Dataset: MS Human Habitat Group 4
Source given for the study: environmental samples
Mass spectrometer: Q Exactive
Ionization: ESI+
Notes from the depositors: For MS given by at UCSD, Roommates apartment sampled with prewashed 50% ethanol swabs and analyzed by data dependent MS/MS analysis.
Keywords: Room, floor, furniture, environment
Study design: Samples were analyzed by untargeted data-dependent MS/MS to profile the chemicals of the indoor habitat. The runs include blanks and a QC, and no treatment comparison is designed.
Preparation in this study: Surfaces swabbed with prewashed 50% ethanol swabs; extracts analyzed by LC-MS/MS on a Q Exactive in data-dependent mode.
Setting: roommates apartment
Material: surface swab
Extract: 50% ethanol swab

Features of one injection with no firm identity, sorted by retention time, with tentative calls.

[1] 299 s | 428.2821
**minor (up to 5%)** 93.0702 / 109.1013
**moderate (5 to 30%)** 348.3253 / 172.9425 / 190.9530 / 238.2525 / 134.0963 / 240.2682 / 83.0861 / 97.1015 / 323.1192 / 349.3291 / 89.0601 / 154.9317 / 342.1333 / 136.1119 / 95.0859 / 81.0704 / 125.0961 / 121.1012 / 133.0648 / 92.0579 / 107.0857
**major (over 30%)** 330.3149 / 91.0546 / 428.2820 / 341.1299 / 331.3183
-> Neutral losses: SO3 to 348.3253. Small ions: 136.1119 C9H14N+, 134.0963 C9H12N+, 125.0961 C8H13O+, 121.1012 C9H13+, 107.0857 C8H11+, 97.1015 C7H13+, 95.0859 C7H11+, 91.0546 C7H7+, 89.0601 C4H9O2+, 83.0861 C6H11+, 81.0704 C6H9+. Possible markers: 91.0546 (benzyl or tropylium).

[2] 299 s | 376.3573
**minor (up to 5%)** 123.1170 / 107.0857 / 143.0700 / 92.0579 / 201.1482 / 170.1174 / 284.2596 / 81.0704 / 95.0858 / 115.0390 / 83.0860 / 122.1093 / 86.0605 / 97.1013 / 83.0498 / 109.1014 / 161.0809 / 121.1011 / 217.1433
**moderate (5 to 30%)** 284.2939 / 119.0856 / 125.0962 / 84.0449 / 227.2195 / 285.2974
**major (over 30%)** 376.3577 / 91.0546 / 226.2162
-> Best ion formula, uncertain: C25H46NO+. (p = 0.85).
Fragment ions: 376.3577 C25H46NO+ (precursor); 284.2939 C18H38NO+ (C7H8 lost); 226.2162 C14H28NO+ (C11H18 lost); 125.0962 C8H13O+; 123.1170 C9H15+; 121.1011 C9H13+; 119.0856 C9H11+; 109.1014 C8H13+; 107.0857 C8H11+; 97.1013 C7H13+; 95.0858 C7H11+; 91.0546 C7H7+; 86.0605 C4H8NO+; 84.0449 C4H6NO+; 83.0860 C6H11+; 83.0498 C5H7O+; 81.0704 C6H9+

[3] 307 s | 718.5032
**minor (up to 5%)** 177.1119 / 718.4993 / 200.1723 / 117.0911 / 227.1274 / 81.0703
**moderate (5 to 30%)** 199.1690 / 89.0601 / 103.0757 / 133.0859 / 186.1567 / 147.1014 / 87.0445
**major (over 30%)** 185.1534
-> Candidate ion formulas, none certain: C38H73NO9P+ 0.11. Small ions: 103.0757 C5H11O2+, 89.0601 C4H9O2+, 87.0445 C4H7O2+. Possible markers: 89.0601 (polyethylene glycol unit).

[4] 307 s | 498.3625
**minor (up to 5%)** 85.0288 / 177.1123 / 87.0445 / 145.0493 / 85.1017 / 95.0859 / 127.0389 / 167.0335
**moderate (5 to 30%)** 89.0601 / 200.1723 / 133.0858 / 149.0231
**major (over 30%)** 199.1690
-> [M+NH4]+ of C24H48O9, probably CCCCCCCCCC(=O)OCCOCCOCCOCCOCCOCCOCCO. Class: Fatty Acyls. (p = 0.70).
Structure candidates for C24H48O9 [M+NH4]+, most likely first: CCCCCCCCCC(=O)OCCOCCOCCOCCOCCOCCOCCO, p=0.70; not listed, p=0.30
Fragment ions: 199.1690 C12H23O2+ (piece *CCOC(=O)CCCCCCCCC); 149.0231 C8H5O3+; 89.0601 C4H9O2+ (piece *CCOCCO)

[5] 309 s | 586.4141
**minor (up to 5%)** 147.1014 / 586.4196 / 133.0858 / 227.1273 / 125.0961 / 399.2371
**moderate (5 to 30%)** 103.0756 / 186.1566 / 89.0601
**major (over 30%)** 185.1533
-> [M+NH4]+ of C28H56O11, probably CCCCCCCCC(=O)OCCOCCOCCOCCOCCOCCOCCOCCOCCOC. Class: Fatty Acyls. (p = 0.74).
Structure candidates for C28H56O11 [M+NH4]+, most likely first: CCCCCCCCC(=O)OCCOCCOCCOCCOCCOCCOCCOCCOCCOC, p=0.74; not listed, p=0.26
Fragment ions: 586.4196 C28H60NO11+ (precursor); 185.1533 C11H21O2+ (piece *CCOC(=O)CCCCCCCC); 147.1014 C7H15O3+ (piece *CCOCCOCCOC); 103.0756 C5H11O2+ (piece *CCOCCOC); 89.0601 C4H9O2+ (piece *COCCOC)

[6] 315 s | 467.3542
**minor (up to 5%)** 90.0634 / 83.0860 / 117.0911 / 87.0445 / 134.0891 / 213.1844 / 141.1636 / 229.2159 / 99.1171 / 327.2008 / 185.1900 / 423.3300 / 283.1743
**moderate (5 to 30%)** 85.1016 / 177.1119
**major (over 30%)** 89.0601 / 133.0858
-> Small ions: 89.0601 C4H9O2+, 85.1016 C6H13+. Possible markers: 89.0601 (polyethylene glycol unit).

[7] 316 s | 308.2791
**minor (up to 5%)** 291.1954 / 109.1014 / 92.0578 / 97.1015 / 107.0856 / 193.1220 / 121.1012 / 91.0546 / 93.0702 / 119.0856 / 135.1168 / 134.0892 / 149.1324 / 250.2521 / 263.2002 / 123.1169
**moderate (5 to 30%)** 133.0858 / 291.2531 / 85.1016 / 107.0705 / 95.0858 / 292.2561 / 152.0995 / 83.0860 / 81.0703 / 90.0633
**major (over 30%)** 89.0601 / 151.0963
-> [M+NH4]+ of C16H34O4; a weak lead is 2-[2-(2-decoxyethoxy)ethoxy]ethanol, CCCCCCCCCCOCCOCCOCCO or something close to it. Class: Organooxygen compounds. (p = 0.54).
Structure candidates for C16H34O4 [M+NH4]+, most likely first: 2-[2-(2-decoxyethoxy)ethoxy]ethanol, CCCCCCCCCCOCCOCCOCCO, p=0.54; 2-[2-[2-(8-methylnonoxy)ethoxy]ethoxy]ethanol, CC(C)CCCCCCCOCCOCCOCCO, p=0.11; not listed, p=0.35
Fragment ions: 291.2531 C16H35O4+ (NH3 lost); 151.0963 C6H15O4+ (C10H23N lost); 109.1014 C8H13+ (C8H25NO4 lost); 107.0705 C4H11O3+; 95.0858 C7H11+; 85.1016 C6H13+; 83.0860 C6H11+; 81.0703 C6H9+

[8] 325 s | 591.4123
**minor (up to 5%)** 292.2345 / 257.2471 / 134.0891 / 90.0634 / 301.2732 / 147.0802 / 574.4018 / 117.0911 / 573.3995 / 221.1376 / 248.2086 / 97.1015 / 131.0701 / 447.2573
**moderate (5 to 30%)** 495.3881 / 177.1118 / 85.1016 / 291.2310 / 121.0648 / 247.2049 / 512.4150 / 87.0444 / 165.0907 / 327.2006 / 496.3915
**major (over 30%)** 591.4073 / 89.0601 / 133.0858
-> Small ions: 121.0648 C8H9O+, 89.0601 C4H9O2+, 87.0444 C4H7O2+, 85.1016 C6H13+. Possible markers: 89.0601 (polyethylene glycol unit).

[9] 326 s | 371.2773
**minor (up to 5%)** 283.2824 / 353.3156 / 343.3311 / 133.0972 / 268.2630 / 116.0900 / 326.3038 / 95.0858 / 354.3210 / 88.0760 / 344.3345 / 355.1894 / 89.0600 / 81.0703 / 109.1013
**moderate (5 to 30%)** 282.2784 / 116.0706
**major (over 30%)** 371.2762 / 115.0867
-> Composition C19H40NaO5+; not identified further. This ion alone may not settle the call.

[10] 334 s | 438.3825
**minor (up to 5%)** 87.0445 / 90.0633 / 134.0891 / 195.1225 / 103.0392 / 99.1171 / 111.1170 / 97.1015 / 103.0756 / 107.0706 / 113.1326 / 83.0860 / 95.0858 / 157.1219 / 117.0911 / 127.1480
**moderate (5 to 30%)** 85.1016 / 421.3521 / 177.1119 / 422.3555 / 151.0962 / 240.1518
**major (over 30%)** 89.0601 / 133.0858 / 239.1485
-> Small ions: 89.0601 C4H9O2+, 85.1016 C6H13+. Possible markers: 89.0601 (polyethylene glycol unit).

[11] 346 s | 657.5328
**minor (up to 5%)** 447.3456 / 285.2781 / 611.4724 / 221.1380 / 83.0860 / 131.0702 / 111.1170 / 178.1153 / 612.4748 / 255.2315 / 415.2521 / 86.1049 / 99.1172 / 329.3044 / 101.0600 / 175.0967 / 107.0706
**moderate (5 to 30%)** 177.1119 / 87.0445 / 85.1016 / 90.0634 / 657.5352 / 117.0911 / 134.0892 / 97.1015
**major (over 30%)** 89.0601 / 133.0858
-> C34H74NO10+; most likely C34H70O10 as [M+NH4]+. No structure assigned. Class: Organooxygen compounds. What was isolated is the M+1 isotope of that ion. (p = 0.86)

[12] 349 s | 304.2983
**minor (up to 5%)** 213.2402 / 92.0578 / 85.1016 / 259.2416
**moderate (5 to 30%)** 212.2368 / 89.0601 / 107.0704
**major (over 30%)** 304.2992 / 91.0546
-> [M]+ of C21H38N; a weak lead is Benzododecinium, CCCCCCCCCCCC[N+](C)(C)Cc1ccccc1 or something close to it. (p = 0.69).
Structure candidates for C21H38N [M]+, most likely first: Benzododecinium, CCCCCCCCCCCC[N+](C)(C)Cc1ccccc1, p=0.69; not listed, p=0.31
Fragment ions: 304.2992 C21H38N+ (precursor); 259.2416 C19H31+ (C2H7N lost); 212.2368 C14H30N+ (C7H8 lost); 91.0546 C7H7+; 85.1016 C6H13+

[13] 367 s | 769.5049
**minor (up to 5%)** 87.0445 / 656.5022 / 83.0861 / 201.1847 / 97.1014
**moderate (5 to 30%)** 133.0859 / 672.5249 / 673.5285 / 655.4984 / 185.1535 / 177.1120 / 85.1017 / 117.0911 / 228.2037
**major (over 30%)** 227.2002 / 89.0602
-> Small ions: 117.0911 C6H13O2+, 89.0602 C4H9O2+, 85.1017 C6H13+. Possible markers: 89.0602 (polyethylene glycol unit).

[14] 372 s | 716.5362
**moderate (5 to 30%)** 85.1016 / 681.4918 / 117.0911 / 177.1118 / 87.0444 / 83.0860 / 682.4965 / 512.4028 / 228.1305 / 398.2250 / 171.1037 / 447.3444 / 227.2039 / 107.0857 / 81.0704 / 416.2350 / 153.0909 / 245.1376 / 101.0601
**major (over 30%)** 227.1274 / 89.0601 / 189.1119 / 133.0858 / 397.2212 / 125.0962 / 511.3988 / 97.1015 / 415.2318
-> Small ions: 125.0962 C8H13O+, 117.0911 C6H13O2+, 107.0857 C8H11+, 101.0601 C5H9O2+, 97.1015 C7H13+, 89.0601 C4H9O2+, 87.0444 C4H7O2+, 85.1016 C6H13+, 83.0860 C6H11+, 81.0704 C6H9+. Possible markers: 89.0601 (polyethylene glycol unit).

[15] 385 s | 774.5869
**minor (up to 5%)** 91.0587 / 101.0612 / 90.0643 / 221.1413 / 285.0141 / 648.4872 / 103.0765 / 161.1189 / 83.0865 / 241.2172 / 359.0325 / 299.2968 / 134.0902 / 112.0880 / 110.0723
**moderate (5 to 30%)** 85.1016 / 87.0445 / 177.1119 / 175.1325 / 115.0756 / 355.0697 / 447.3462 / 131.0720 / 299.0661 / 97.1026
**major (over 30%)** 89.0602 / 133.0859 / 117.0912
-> Small ions: 117.0912 C6H13O2+, 115.0756 C6H11O2+, 89.0602 C4H9O2+, 87.0445 C4H7O2+, 85.1016 C6H13+. Possible markers: 89.0602 (polyethylene glycol unit).

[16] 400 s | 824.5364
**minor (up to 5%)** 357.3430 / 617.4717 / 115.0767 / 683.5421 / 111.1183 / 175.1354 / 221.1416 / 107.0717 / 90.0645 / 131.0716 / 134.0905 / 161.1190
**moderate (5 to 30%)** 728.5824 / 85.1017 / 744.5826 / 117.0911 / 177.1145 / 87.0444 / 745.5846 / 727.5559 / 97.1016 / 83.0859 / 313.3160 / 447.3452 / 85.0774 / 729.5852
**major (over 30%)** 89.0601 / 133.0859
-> C38H82NO15S+; most likely C38H78O15S as [M+NH4]+. No structure assigned. (p = 0.72).
Structure candidates for C38H78O15S [M+NH4]+, most likely first: CCCCCCCCCCCCCCCCOCCOCCOCCOCCOCCOCCOCCOCCOCCOCCOCCOS(=O)(=O)O (in silico), p=0.16; not listed, p=0.84
Fragment ions: 727.5559 C38H79O12+ (H3NO3S lost); 177.1145 C11H15NO+•; 117.0911 C6H13O2+; 97.1016 C7H13+; 89.0601 C4H9O2+; 87.0444 C4H7O2+; 85.1017 C6H13+; 83.0859 C6H11+

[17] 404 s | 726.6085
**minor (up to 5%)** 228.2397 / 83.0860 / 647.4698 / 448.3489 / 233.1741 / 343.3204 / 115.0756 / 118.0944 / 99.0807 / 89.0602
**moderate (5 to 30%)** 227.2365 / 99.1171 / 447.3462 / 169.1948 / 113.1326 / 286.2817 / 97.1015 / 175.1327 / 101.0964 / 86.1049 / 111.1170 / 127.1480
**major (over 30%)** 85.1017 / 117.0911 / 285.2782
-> Best ion formula, uncertain: C39H84NO10+. (p = 0.67).
Structure candidates for C39H80O10 [M+NH4]+, most likely first: CCCCCCCCCCCCOCC(C)OCC(C)OCC(C)OCC(C)OCC(C)OCC(C)OCC(C)OCC(C)OCC(C)O (in silico), p=0.13; CCCCCCCCCCCCOC(C)COC(C)COC(C)COC(C)COC(C)COC(C)COC(C)COC(C)COC(C)CO, p=0.06; CCCCCCCCCCCCCCCOCC(C)OCC(C)OCC(C)OCC(C)OCC(C)OCC(C)OCCOCCOCCO, p=0.04; not listed, p=0.77
Fragment ions: 285.2782 C18H37O2+; 227.2365 C15H31O+; 175.1327 C9H19O3+; 169.1948 C12H25+; 127.1480 C9H19+; 117.0911 C6H13O2+; 113.1326 C8H17+; 111.1170 C8H15+; 101.0964 C6H13O+; 99.1171 C7H15+; 97.1015 C7H13+; 85.1017 C6H13+

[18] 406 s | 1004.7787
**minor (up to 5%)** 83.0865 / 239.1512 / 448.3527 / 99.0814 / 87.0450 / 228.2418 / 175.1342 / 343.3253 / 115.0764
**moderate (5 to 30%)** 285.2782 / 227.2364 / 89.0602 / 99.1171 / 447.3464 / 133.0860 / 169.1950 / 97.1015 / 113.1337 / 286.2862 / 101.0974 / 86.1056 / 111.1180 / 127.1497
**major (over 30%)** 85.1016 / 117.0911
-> Small ions: 169.1950 C12H25+, 117.0911 C6H13O2+, 99.1171 C7H15+, 97.1015 C7H13+, 89.0602 C4H9O2+, 85.1016 C6H13+. Possible markers: 89.0602 (polyethylene glycol unit).

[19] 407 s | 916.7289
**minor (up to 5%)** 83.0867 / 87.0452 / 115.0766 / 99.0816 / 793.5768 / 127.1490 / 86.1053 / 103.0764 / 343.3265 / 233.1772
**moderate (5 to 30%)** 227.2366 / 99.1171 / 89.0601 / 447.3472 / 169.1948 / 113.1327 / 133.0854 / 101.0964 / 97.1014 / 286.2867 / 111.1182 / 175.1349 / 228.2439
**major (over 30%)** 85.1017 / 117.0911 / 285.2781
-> Small ions: 169.1948 C12H25+, 117.0911 C6H13O2+, 113.1327 C8H17+, 101.0964 C6H13O+, 99.1171 C7H15+, 97.1014 C7H13+, 89.0601 C4H9O2+, 85.1017 C6H13+.
